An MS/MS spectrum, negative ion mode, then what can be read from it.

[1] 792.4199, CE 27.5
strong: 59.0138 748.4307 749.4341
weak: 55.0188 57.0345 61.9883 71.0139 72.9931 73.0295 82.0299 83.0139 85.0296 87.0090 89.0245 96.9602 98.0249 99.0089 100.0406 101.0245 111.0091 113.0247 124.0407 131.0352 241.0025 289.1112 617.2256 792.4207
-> Neutral losses: CO2 to 748.4307. Small ions: 131.0352 C5H7O4-, 101.0245 C4H5O3-, 85.0296 C4H5O2-, 71.0139 C3H3O2-, 59.0138 C2H3O2-.

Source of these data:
Species named by the depositors: Pithecellobium dulce
Instrument: Q Exactive
Project: Reference metabolome of Pithecellobium dulce, several tissues, redundant spectra removed
